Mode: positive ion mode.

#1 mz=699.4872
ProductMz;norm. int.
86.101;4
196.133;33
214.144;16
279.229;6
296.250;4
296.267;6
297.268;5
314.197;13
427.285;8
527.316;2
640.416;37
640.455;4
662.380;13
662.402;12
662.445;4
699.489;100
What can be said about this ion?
C36H67N4O9+; most likely C36H63N3O9 as [M+NH4]+. No structure assigned. (p = 0.82). Retention time: 7.3 min.
Assigned peaks: 196.133 C11H18NO2+; 214.144 C11H20NO3+; 279.229 C13H31N2O4+; 296.250 C22H32+•; 314.197 C16H28NO5+; 640.416 C33H58N3O9+ (loss of C3H9N); 640.455 C34H62N3O8+ (loss of C2H5NO); 699.489 C36H67N4O9+ precursor

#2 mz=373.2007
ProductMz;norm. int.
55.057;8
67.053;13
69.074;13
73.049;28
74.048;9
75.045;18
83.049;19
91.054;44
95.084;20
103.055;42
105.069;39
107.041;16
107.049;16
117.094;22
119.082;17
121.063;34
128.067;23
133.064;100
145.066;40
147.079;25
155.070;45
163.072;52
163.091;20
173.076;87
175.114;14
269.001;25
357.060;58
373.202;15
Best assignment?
C22H29O5+; most likely C22H28O5 as [M+H]+. No structure assigned. Retention time: 7.2 min.

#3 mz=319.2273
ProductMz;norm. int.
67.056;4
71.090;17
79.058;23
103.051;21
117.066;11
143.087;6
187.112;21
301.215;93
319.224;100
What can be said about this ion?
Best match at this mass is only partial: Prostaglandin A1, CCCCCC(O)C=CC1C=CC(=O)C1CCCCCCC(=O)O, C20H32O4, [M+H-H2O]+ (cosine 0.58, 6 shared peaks). Tentative formulas, best first: C20H31O3+ (score 0.96, explains 40%). If right, neutral C20H30O3, [M+H]+. Assuming C20H31O3+: main product ions: 301.215 C20H29O2+, 187.112 C13H15O+. Retention time: 7.2 min.

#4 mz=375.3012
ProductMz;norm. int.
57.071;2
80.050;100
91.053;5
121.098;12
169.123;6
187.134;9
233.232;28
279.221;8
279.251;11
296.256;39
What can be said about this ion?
C23H39N2O2+; most likely C23H38N2O2 as [M+H]+. No structure assigned. A better scan would help confirm this. (p = 0.74). Retention time: 7.3 min.
Assigned peaks: 80.050 C5H6N+; 121.098 C4H13N2O2+; 169.123 C10H17O2+

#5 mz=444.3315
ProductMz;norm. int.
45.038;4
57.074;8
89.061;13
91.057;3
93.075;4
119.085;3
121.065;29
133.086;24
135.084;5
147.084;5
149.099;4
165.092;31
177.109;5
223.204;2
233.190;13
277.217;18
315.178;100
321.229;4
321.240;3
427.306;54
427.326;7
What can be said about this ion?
Ion formula C24H46NO6+; adduct and structure open. A better scan would help confirm this. (p = 0.98). Retention time: 7.3 min.
Assigned peaks: 121.065 C8H9O+; 165.092 C10H13O2+; 233.190 C16H25O+; 321.229 C16H33O6+ (loss of C8H13N); 427.306 C24H43O6+ (loss of NH3)

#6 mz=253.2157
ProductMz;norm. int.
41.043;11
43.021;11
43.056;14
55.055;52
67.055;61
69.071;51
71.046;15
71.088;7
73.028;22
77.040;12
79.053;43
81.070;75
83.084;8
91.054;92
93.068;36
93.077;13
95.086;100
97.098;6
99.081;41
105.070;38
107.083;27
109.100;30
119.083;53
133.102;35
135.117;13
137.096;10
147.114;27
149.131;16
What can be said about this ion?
C16H29O2+; most likely C16H28O2 as [M+H]+. No structure assigned. A better scan would help confirm this. (p = 0.71). Retention time: 7.3 min.
Assigned peaks: 55.055 C4H7+ (loss of C12H22O2); 67.055 C5H7+ (loss of C11H22O2); 69.071 C5H9+ (loss of C11H20O2); 73.028 C3H5O2+ (loss of C13H24); 77.040 C6H5+ (loss of C10H24O2); 81.070 C6H9+ (loss of C10H20O2); 91.054 C7H7+ (loss of C9H22O2); 95.086 C7H11+ (loss of C9H18O2); 99.081 C6H11O+ (loss of C10H18O); 105.070 C8H9+ (loss of C8H20O2); 133.102 C10H13+ (loss of C6H16O2); 135.117 C10H15+ (loss of C6H14O2); 137.096 C9H13O+ (loss of C7H16O)

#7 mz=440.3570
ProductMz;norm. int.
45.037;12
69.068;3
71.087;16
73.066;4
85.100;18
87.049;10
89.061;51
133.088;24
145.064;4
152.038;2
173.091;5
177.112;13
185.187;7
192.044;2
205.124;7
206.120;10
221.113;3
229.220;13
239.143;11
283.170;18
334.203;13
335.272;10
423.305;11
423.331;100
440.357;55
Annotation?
Tentative composition C22H50NO7+. A better scan would help confirm this. (p = 0.89). Retention time: 7.2 min.
Assigned peaks: 71.087 C5H11+; 73.066 C4H9O+; 85.100 C6H13+; 177.112 C8H17O4+; 423.331 C22H47O7+ (loss of NH3); 440.357 C22H50NO7+ precursor

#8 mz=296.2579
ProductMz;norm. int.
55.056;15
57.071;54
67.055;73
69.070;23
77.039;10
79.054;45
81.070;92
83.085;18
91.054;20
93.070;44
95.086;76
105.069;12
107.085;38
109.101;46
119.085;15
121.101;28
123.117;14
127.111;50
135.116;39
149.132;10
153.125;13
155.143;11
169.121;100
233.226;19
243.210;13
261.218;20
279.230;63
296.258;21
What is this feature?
Ion formula C18H34NO2+; adduct and structure open. (p = 0.99). Retention time: 7.3 min.
Assigned peaks: 67.055 C5H7+; 69.070 C5H9+; 77.039 C6H5+; 79.054 C6H7+; 81.070 C6H9+; 83.085 C6H11+; 91.054 C7H7+; 93.070 C7H9+; 95.086 C7H11+; 105.069 C8H9+ (loss of C10H25NO2); 107.085 C8H11+ (loss of C10H23NO2); 109.101 C8H13+ (loss of C10H21NO2); 119.085 C9H11+ (loss of C9H23NO2); 121.101 C9H13+ (loss of C9H21NO2); 123.117 C9H15+ (loss of C9H19NO2); 127.111 C8H15O+ (loss of C10H19NO); 149.132 C11H17+ (loss of C7H17NO2); 155.143 C10H19O+ (loss of C8H15NO); 233.226 C17H29+ (loss of CH5NO2); 243.210 C18H27+ (loss of 2 H2O + NH3); 279.230 C18H31O2+ (loss of NH3); 296.258 C18H34NO2+ precursor

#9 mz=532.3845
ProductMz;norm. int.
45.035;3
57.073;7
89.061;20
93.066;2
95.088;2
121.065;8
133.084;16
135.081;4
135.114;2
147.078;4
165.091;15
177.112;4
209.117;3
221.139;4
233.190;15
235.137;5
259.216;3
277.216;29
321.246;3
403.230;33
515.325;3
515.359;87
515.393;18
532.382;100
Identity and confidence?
Likely CC(C)(C)CC(C)(C)c1ccc(OCCOCCOCCOCCOCCOCCOCCO)cc1 (C28H50O8, [M+NH4]+). (p = 0.74). Retention time: 7.2 min.
Possible structures for C28H50O8 [M+NH4]+ (probability): CC(C)(C)CC(C)(C)c1ccc(OCCOCCOCCOCCOCCOCCOCCO)cc1, p=0.74; CCCCCC(C)(C)c1ccc(OCCOCCOCCOCCOCCOCCOCCO)cc1, p=0.04; not listed, p=0.22
Assigned peaks: 121.065 C8H9O+; 135.081 C9H11O+; 165.091 C10H13O2+; 233.190 C16H25O+ (*CCOc1ccc(C(C)(C)CC(C)(C)C)cc1); 277.216 C18H29O2+ (*CCOCCOc1ccc(C(C)(C)CC(C)(C)C)cc1); 403.230 C20H35O8+ (*c1ccc(OCCOCCOCCOCCOCCOCCOCCO)cc1); 515.359 C28H51O8+ (loss of NH3); 532.382 C28H54NO8+ precursor

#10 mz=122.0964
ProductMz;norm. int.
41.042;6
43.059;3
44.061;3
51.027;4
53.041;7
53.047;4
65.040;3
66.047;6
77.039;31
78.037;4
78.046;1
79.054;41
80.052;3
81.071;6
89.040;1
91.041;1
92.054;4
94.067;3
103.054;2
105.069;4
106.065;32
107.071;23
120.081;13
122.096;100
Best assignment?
Ion formula C8H12N+; adduct and structure open. A better scan would help confirm this. (p = 0.98). Retention time: 7.3 min.
Assigned peaks: 77.039 C6H5+ (loss of C2H7N); 79.054 C6H7+ (loss of C2H5N); 105.069 C8H9+ (loss of NH3); 106.065 C7H8N+ (loss of CH4); 122.096 C8H12N+ precursor

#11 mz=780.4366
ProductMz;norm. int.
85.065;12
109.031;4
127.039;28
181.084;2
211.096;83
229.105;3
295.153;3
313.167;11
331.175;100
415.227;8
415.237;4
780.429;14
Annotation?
C37H66NO16+; most likely C37H62O16 as [M+NH4]+. No structure assigned. (p = 0.99). Retention time: 7.2 min.
Possible structures for C37H62O16 [M+NH4]+ (probability): CC(C)CC(=O)OC1C(CO)OC(OC2(CO)OC(CO)C(OC(=O)CC(C)C)C2OC(=O)CC(C)C)C(OC(=O)CC(C)C)C1OC(=O)CC(C)C, p=0.28; CC(C)CC(=O)OCC1OC(COC(=O)CC(C)C)(OC2OC(CO)C(OC(=O)CC(C)C)C(OC(=O)CC(C)C)C2OC(=O)CC(C)C)C(O)C1O, p=0.09; CC(C)CC(=O)OCC1OC(CO)(OC2OC(CO)C(OC(=O)CC(C)C)C(O)C2OC(=O)CC(C)C)C(OC(=O)CC(C)C)C1OC(=O)CC(C)C, p=0.05; CC(C)CC(=O)OCC1OC(OC2(CO)OC(COC(=O)CC(C)C)C(OC(=O)CC(C)C)C2OC(=O)CC(C)C)C(OC(=O)CC(C)C)C(O)C1O, p=0.04; not listed, p=0.54
Assigned peaks: 85.065 C5H9O+; 127.039 C6H7O3+; 211.096 C11H15O4+; 313.167 C19H23NO3+•; 331.175 C16H27O7+; 415.227 C28H31O3+; 780.429 C37H66NO16+ precursor

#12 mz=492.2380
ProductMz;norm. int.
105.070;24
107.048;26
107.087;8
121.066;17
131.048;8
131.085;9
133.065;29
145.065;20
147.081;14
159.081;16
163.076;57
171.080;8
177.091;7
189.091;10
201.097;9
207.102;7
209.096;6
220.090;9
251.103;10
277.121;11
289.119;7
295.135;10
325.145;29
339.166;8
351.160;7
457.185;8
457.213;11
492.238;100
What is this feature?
C29H34NO6+; most likely C29H30O6 as [M+NH4]+. No structure assigned. (p = 0.93). Retention time: 7.2 min.
Possible structures for C29H30O6 [M+NH4]+ (probability): c1ccc(OCC2CO2)c(Cc2cccc(Cc3ccccc3OCC3CO3)c2OCC2CO2)c1, p=0.09; CC(c1ccc(OCC2CO2)cc1)(c1ccc(OCC2CO2)cc1)c1ccc(OCC2CO2)cc1, p=0.06; c1cc(OCC2CO2)ccc1Cc1ccc(Cc2ccc(OCC3CO3)cc2)c(OCC2CO2)c1, p=0.04; not listed, p=0.81
Assigned peaks: 105.070 C8H9+; 107.048 C7H7O+; 121.066 C8H9O+; 131.085 C10H11+; 133.065 C9H9O+; 145.065 C10H9O+; 147.081 C10H11O+; 159.081 C11H11O+; 163.076 C10H11O2+; 171.080 C12H11O+; 177.091 C11H13O2+; 189.091 C12H13O2+; 207.102 C12H15O3+; 209.096 C15H13O+; 220.090 C16H12O+•; 277.121 C19H17O2+; 295.135 C19H19O3+ (loss of C10H15NO3); 325.145 C20H21O4+ (loss of C9H13NO2); 339.166 C17H25NO6+•; 351.160 C22H23O4+ (loss of C7H11NO2); 492.238 C29H34NO6+ precursor

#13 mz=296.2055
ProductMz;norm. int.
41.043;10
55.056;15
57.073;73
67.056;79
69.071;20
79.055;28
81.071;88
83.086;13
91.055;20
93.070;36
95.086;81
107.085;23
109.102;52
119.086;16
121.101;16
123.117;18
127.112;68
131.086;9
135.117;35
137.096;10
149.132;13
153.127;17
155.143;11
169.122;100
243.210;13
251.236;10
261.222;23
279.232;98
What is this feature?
Small ions: 149.132 C11H17+, 135.117 C10H15+, 123.117 C9H15+, 121.101 C9H13+, 119.086 C9H11+, 109.102 C8H13+, 107.085 C8H11+, 95.086 C7H11+, 93.070 C7H9+, 91.055 C7H7+, 83.086 C6H11+, 79.055 C6H7+, 69.071 C5H9+. Retention time: 7.3 min.

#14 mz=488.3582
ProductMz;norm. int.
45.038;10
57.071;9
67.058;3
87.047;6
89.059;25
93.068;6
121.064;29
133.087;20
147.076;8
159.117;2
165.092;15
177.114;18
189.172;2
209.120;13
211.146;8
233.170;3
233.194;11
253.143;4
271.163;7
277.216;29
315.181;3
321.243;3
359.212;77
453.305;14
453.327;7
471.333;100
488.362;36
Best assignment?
Ion formula C26H50NO7+; adduct and structure open. A better scan would help confirm this. (p = 0.94). Retention time: 7.2 min.
Assigned peaks: 121.064 C8H9O+; 165.092 C10H13O2+; 209.120 C15H15N+•; 253.143 C14H21O4+; 471.333 C26H47O7+ (loss of NH3); 488.362 C26H50NO7+ precursor

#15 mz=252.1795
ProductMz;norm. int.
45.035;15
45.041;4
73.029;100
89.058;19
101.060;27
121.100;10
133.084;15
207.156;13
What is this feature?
Tentatively 2-[2-(2-butoxyethoxy)ethoxy]ethyl formate, CCCCOCCOCCOCCOC=O or a related isomer (C11H22O5, [M+NH4]+). (p = 0.52). Retention time: 7.3 min.
Possible structures for C11H22O5 [M+NH4]+ (probability): 2-[2-(2-butoxyethoxy)ethoxy]ethyl formate, CCCCOCCOCCOCCOC=O, p=0.40; not listed, p=0.60
Assigned peaks: 45.035 C2H5O+; 73.029 C3H5O2+ (loss of C8H21NO3); 101.060 C5H9O2+ (loss of C6H17NO3)

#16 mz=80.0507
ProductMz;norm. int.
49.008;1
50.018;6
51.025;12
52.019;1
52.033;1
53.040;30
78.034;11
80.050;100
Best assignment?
Ion formula C5H6N+; adduct and structure open. Retention time: 7.2 min.

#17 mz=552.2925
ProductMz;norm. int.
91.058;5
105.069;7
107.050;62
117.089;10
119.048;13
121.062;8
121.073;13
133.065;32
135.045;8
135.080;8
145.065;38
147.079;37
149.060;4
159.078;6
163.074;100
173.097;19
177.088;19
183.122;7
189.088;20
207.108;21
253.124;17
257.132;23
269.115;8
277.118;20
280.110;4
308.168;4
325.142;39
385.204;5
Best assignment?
Tentative composition C32H42NO7+. (p = 0.80). Retention time: 7.3 min.
Assigned peaks: 105.069 C8H9+; 107.050 C7H7O+; 133.065 C9H9O+; 135.045 C8H7O2+; 135.080 C9H11O+; 145.065 C10H9O+; 149.060 C9H9O2+; 173.097 C12H13O+; 253.124 C17H17O2+; 257.132 C20H17+; 325.142 C20H21O4+

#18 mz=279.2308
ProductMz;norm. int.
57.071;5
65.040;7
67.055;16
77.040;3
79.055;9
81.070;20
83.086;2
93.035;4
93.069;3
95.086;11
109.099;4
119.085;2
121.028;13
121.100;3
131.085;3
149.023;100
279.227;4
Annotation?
Ion formula C18H31O2+; adduct and structure open. Much of the strong signal is not assigned to this ion. Retention time: 7.2 min.

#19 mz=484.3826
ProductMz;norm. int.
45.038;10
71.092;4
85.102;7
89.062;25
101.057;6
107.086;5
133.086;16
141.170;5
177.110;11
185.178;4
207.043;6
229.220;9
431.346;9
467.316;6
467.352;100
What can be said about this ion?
Ion formula C24H54NO8+; adduct and structure open. A better scan would help confirm this. Retention time: 7.2 min.

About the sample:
MS platform: TripleTOF 5600
Method: positive mode, TripleTOF 5600
Run type: pooled QC
Study: Nitrogen deposition soil samples
Keywords: untargeted soil metabolomics
MassIVE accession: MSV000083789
